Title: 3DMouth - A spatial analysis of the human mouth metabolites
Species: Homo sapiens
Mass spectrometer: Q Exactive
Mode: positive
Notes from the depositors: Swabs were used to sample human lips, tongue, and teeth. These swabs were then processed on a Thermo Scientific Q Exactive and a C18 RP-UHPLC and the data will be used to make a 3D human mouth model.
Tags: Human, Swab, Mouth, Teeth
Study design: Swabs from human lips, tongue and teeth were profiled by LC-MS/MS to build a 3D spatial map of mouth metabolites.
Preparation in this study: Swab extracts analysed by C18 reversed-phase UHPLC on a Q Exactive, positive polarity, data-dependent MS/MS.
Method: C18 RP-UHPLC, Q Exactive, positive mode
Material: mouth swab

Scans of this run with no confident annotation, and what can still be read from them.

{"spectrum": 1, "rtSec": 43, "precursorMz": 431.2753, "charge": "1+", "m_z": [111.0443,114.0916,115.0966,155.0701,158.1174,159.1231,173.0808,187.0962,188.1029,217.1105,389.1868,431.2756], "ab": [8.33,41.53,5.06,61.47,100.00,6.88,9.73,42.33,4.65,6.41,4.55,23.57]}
Candidate ion formulas, none certain: C21H39N2O7+ (score 0.20, explains 75%). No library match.

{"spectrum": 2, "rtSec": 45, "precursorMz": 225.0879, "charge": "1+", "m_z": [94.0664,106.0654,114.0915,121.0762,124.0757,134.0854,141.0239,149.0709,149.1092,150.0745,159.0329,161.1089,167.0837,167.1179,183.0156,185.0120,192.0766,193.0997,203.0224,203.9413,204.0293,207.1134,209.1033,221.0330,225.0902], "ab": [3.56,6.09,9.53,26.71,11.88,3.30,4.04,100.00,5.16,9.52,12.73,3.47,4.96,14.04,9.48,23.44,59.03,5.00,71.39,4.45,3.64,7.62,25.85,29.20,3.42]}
Ion C10H13N2O4+, likely [M+H]+ of C10H12N2O4; structure open. Much of the strong signal is not assigned to this ion.

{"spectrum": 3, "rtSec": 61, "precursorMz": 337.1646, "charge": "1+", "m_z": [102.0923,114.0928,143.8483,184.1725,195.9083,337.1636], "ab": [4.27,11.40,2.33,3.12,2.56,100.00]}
Small ions: 114.0928 C6H12NO+, 102.0923 C5H12NO+. No formula scored well. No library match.
